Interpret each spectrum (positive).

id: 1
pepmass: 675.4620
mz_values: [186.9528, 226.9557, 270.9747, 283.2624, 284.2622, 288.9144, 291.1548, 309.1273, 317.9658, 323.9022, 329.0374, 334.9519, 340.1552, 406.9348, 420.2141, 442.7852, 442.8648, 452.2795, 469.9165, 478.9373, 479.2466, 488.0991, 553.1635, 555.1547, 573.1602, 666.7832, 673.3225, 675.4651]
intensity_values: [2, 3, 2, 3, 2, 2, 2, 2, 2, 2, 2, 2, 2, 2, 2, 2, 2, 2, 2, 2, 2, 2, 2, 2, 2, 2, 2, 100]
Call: Ion formula probably C34H68NaO11+. This ion alone may not settle the call. RT = 8.4 min

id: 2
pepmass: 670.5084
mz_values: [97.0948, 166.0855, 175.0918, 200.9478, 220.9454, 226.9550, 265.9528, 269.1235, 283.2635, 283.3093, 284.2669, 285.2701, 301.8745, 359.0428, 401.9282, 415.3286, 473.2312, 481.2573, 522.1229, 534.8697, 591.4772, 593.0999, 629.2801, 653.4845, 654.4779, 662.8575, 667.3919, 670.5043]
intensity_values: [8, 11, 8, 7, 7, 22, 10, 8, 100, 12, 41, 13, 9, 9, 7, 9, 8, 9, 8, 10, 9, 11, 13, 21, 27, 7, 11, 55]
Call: Ion formula probably C34H72NO11+. A better scan would help confirm this. Confidence 0.88. RT = 8.4 min.
Annotated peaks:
- 166.0855 = C9H12NO2+
- 269.1235 = C10H21O8+
- 283.2635 = C18H35O2+
- 591.4772 = C33H67O8+
- 653.4845 = C34H69O11+
- 654.4779 = C33H68NO11+
- 670.5043 = C34H72NO11+ precursor

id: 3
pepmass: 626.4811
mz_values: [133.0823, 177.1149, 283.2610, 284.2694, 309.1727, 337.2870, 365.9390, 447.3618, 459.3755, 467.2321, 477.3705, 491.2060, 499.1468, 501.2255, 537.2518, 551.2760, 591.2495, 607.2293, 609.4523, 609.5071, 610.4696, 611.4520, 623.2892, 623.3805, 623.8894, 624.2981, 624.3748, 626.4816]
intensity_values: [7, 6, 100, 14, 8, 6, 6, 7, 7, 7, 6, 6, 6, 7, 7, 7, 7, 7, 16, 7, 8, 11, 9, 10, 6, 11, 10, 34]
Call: [M+NH4]+ of C32H64O10; a weak lead is CCCCCCCCCCCCCCCC(=O)OCCOCCOCCOCCOCCOCCOCCOCCO or something close to it. A better scan would help confirm this. Confidence 0.63. RT = 8.4 min.
Structure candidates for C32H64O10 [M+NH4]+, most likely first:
- CCCCCCCCCCCCCCCC(=O)OCCOCCOCCOCCOCCOCCOCCOCCO (0.63)
- other (0.37)
Annotated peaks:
- 283.2610 = C18H35O2+
- 337.2870 = C25H37+
- 609.4523 = C32H65O10+
- 626.4816 = C32H68NO10+ precursor

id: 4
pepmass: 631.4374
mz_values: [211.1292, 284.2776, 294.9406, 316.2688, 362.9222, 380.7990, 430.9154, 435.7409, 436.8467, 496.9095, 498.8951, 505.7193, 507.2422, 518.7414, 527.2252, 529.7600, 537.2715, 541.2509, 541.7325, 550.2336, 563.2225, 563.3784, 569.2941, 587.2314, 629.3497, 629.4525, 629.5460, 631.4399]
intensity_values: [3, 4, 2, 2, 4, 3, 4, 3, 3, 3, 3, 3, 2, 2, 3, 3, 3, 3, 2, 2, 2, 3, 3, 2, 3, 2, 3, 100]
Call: Ion formula probably C32H64NaO10+. This ion alone may not settle the call. RT = 8.5 min

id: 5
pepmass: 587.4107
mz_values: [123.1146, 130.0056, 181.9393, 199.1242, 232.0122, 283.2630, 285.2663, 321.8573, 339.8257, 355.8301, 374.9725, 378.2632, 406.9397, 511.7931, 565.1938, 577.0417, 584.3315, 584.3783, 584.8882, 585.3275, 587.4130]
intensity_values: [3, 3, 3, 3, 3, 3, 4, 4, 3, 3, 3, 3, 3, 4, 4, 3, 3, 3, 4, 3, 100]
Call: Ion formula probably C30H60NaO9+. This ion alone may not settle the call. RT = 8.5 min

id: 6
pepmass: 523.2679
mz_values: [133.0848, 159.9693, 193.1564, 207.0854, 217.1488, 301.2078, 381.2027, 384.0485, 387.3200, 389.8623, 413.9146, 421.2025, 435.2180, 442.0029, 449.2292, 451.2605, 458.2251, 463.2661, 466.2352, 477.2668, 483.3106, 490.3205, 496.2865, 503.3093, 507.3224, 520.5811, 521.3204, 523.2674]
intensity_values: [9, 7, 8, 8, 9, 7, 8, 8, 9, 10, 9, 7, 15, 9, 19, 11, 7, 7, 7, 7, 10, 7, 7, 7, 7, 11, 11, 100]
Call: Ion formula probably C32H35N4O3+. A better scan would help confirm this. RT = 8.7 min

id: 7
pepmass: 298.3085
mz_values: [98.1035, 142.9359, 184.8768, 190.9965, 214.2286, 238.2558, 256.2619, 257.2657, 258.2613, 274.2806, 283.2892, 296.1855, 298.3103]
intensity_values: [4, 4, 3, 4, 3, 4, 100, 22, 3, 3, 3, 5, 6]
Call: Ion formula probably C19H40NO+. A better scan would help confirm this. Confidence 0.60. RT = 9.2 min.
Structure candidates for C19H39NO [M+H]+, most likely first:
- Palmitoylisopropylamide, CCCCCCCCCCCCCCCC(=O)NC(C)C (0.24)
- other (0.76)
Annotated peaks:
- 256.2619 = C16H34NO+
- 298.3103 = C19H40NO+ precursor

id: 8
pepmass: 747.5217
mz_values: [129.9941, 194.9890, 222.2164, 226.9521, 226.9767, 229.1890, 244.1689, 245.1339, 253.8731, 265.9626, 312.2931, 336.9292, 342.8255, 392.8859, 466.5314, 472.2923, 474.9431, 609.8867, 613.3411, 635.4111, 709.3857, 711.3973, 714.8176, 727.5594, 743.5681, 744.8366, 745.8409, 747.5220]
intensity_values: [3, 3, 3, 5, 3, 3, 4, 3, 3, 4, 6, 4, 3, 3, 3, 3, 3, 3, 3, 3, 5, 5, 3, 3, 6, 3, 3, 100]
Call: Ion formula probably C38H76NaO12+. This ion alone may not settle the call. RT = 9.4 min

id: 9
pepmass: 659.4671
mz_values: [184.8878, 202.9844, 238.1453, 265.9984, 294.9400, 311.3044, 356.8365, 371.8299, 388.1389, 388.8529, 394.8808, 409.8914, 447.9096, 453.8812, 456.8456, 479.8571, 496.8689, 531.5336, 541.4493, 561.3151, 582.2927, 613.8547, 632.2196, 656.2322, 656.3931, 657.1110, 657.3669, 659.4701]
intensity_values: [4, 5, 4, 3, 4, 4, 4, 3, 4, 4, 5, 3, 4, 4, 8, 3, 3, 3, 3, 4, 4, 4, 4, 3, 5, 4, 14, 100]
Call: Ion formula probably C34H68NaO10+. This ion alone may not settle the call. RT = 9.5 min

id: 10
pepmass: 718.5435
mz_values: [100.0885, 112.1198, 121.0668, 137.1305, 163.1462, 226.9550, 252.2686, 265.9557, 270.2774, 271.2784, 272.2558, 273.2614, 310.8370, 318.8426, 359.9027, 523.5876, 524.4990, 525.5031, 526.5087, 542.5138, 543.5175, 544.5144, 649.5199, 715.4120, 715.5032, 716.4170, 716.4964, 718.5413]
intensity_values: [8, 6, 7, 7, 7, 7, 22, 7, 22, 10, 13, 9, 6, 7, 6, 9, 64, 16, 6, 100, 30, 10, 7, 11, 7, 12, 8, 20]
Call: [M+H]+ of C39H75NO10; a weak lead is CCCCCCCCCCCCCCCC(O)C(COC1OC(C(=O)O)C(O)C(O)C1O)NC(=O)C(O)CCCCCCCCCCCCC or something close to it. A better scan would help confirm this. Confidence 0.51. RT = 10.1 min.
Structure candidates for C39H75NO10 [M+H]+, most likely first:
- CCCCCCCCCCCCCCCC(O)C(COC1OC(C(=O)O)C(O)C(O)C1O)NC(=O)C(O)CCCCCCCCCCCCC (0.29)
- CCCCCCCCCCCCCCCC(O)C(=O)NC(COC1OC(C(=O)O)C(O)C(O)C1O)C(O)CCCCCCCCCCCCC (in silico) (0.04)
- other (0.67)
Annotated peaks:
- 137.1305 = C10H17+
- 163.1462 = C12H19+
- 252.2686 = C17H34N+
- 270.2774 = C17H36NO+
- 272.2558 = C16H34NO2+
- 524.4990 = C33H66NO3+
- 542.5138 = C33H68NO4+
- 544.5144 = C36H66NO2+
- 649.5199 = C36H73O9+
- 718.5413 = C39H76NO10+ precursor

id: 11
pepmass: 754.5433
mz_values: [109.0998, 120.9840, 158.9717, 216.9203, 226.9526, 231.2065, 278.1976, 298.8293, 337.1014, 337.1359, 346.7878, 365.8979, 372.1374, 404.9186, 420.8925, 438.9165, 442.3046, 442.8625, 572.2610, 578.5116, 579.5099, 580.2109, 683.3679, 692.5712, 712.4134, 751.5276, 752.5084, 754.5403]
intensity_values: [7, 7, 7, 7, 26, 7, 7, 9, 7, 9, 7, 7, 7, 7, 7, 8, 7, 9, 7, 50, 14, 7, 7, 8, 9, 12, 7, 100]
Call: Ion formula probably C40H78NNaO8P+. This ion alone may not settle the call. RT = 10.4 min

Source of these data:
Organism: Cyanobacteria
MS platform: maXis
Preparation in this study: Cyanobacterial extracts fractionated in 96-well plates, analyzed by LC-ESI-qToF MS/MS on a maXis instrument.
Method: LC-ESI-qToF MS/MS, maXis
Study: Cyanobacteria
